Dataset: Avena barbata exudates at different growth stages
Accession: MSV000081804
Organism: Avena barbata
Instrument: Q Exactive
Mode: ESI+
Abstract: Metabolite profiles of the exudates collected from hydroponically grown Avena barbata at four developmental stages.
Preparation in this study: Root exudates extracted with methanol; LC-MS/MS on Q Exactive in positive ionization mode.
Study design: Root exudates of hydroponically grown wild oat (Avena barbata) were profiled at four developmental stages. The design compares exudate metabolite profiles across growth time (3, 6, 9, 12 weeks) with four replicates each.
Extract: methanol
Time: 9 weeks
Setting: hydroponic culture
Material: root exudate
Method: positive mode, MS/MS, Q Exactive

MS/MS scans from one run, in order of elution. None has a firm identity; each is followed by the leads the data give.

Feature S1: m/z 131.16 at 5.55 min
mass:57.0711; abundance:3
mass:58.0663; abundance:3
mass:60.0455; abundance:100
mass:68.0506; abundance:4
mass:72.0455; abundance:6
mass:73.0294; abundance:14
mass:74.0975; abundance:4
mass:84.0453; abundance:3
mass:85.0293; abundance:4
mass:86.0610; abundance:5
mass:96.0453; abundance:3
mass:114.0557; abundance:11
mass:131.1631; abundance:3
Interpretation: No confident match or formula.

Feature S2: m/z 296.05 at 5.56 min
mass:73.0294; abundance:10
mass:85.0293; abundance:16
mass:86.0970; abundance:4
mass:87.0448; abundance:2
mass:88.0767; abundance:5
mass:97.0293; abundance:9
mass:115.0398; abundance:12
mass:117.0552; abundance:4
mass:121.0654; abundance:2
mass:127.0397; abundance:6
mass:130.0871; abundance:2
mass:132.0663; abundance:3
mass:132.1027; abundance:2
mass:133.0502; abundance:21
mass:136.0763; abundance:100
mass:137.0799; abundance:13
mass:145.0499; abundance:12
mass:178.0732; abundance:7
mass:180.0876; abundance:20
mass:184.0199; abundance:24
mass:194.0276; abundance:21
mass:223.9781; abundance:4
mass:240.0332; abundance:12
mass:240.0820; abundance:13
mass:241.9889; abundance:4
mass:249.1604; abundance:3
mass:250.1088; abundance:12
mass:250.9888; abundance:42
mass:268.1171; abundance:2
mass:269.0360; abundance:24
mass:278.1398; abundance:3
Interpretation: Small ions: 115.0398 C5H7O3+, 88.0767 C4H10NO+, 85.0293 C4H5O2+, 73.0294 C3H5O2+.

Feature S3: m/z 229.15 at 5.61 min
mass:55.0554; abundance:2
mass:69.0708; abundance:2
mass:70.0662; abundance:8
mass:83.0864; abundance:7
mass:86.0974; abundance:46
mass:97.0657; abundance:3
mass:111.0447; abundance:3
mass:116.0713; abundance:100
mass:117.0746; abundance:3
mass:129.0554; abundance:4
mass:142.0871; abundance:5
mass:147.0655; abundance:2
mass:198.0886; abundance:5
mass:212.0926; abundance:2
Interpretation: Small ions: 86.0974 C5H12N+, 70.0662 C4H8N+. Commonly read as 86.0974 (leucine or isoleucine immonium), though other structures fit.

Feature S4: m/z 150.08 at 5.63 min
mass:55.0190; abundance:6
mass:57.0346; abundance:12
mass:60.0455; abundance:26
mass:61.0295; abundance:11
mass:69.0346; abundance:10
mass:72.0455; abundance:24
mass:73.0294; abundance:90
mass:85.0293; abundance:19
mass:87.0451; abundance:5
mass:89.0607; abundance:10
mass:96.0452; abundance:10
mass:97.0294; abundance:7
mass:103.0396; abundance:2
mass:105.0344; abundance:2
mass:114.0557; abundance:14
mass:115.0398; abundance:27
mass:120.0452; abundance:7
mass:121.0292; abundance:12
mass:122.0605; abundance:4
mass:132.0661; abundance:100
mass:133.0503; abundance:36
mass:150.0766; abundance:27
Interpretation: Small ions: 96.0452 C5H6NO+.

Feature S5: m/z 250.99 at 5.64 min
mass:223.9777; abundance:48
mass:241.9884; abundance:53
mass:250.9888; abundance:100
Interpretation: Likely inorganic or metal-containing ion. Confidence 0.80.

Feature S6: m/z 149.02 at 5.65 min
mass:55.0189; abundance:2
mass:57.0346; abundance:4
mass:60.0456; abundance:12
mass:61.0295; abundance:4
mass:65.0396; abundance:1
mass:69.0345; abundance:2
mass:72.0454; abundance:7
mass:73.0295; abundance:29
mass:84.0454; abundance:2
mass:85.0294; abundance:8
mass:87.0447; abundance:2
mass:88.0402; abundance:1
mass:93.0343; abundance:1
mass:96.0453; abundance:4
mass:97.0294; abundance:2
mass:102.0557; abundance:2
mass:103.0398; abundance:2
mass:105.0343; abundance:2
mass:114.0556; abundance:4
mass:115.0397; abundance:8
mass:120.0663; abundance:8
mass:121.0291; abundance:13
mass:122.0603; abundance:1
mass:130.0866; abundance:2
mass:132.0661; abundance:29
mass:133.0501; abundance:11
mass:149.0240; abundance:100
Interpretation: Small ions: 97.0294 C5H5O2+, 85.0294 C4H5O2+, 73.0295 C3H5O2+, 69.0345 C4H5O+, 55.0189 C3H3O+.

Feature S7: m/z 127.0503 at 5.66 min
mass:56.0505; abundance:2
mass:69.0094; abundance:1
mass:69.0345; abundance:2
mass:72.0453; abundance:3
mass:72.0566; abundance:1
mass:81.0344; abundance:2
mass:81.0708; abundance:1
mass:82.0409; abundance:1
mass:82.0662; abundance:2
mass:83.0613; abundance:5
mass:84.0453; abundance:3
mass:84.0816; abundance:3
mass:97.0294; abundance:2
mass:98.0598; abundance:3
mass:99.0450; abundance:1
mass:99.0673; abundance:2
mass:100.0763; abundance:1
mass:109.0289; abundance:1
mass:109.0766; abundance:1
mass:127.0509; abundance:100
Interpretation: Small ions: 99.0450 C5H7O2+, 97.0294 C5H5O2+, 84.0453 C4H6NO+, 83.0613 C4H7N2+, 81.0344 C5H5O+, 72.0453 C3H6NO+, 69.0345 C4H5O+, 69.0094 C2HN2O+, 56.0505 C3H6N+. Commonly read as 84.0453 (glutamate or glutamine fragment), though other structures fit.

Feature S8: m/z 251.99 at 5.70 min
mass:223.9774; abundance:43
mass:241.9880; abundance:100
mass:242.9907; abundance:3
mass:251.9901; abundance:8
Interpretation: Likely inorganic or metal-containing ion. Confidence 0.80.

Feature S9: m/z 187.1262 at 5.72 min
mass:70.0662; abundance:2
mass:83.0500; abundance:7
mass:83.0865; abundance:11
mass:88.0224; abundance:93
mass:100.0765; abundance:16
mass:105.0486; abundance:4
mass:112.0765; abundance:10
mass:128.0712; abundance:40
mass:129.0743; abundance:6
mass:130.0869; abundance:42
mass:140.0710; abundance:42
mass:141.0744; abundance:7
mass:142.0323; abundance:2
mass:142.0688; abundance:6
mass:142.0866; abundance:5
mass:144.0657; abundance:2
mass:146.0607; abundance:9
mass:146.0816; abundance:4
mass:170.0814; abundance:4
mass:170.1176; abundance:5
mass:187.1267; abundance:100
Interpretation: Small ions: 83.0865 C6H11+.

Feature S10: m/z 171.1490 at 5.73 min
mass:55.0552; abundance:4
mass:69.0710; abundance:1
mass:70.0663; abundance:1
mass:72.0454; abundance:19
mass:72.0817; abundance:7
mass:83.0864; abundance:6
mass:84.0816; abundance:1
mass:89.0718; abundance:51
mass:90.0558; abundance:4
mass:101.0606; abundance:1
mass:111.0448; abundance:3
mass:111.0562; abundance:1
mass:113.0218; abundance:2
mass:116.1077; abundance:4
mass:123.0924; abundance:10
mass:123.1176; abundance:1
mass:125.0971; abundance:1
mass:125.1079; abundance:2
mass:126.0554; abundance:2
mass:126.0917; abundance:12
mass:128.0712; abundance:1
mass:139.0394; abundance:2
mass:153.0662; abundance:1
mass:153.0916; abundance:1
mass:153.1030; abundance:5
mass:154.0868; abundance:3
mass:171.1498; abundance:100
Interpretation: Small ions: 116.1077 C6H14NO+, 89.0718 C3H9N2O+, 83.0864 C6H11+, 72.0817 C4H10N+, 72.0454 C3H6NO+, 55.0552 C4H7+.

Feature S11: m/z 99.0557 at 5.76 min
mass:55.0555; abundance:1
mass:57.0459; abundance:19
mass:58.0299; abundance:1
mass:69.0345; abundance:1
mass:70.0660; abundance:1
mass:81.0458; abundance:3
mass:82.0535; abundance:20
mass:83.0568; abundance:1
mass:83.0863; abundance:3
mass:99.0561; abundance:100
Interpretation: Small ions: 81.0458 C4H5N2+.

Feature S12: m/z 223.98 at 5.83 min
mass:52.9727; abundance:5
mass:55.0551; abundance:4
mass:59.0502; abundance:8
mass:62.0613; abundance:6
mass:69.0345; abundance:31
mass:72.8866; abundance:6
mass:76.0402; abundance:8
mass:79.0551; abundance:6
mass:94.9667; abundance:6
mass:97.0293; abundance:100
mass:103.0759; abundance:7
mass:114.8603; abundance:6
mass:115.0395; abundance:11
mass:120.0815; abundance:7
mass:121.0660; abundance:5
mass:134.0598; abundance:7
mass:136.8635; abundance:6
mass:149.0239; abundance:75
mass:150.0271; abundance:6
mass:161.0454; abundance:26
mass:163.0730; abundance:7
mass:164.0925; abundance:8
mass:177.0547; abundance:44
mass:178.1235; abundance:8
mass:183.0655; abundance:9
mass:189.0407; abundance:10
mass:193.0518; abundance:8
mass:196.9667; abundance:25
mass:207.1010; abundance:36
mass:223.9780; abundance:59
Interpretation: Unknown.

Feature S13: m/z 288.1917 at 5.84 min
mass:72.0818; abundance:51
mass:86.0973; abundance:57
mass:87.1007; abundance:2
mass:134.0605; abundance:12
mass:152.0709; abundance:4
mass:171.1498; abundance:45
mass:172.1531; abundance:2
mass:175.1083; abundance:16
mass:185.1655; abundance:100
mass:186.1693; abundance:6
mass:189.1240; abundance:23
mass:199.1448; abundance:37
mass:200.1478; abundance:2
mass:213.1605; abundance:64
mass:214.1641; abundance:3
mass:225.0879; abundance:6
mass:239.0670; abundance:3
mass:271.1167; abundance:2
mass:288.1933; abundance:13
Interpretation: Small ions: 86.0973 C5H12N+, 72.0818 C4H10N+. Commonly read as 86.0973 (leucine or isoleucine immonium), though other structures fit.

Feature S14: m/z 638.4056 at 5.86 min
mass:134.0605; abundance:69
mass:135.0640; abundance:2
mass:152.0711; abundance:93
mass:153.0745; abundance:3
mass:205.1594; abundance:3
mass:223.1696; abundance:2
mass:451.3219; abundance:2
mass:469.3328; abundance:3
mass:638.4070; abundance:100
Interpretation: No annotation.

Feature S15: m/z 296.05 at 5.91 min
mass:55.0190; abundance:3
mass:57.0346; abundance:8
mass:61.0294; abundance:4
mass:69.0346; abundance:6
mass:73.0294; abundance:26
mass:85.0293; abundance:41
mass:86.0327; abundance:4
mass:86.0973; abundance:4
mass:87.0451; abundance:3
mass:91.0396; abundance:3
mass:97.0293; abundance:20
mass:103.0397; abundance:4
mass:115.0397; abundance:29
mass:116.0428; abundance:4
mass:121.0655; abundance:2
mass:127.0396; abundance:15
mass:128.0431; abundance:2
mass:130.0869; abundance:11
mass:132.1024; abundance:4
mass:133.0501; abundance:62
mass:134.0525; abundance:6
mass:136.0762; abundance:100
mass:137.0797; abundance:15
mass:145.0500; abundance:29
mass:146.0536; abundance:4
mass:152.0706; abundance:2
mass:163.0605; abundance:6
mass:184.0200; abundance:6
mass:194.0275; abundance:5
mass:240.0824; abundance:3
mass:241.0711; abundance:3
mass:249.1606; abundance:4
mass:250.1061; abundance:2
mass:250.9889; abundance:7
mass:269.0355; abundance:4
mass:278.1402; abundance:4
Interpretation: Small ions: 127.0396 C6H7O3+, 115.0397 C5H7O3+, 85.0293 C4H5O2+, 73.0294 C3H5O2+, 69.0346 C4H5O+.

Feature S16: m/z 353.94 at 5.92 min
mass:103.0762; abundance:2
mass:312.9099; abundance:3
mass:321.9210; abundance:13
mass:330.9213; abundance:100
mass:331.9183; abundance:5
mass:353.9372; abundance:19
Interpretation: Likely inorganic or metal-containing ion. Confidence 0.80.
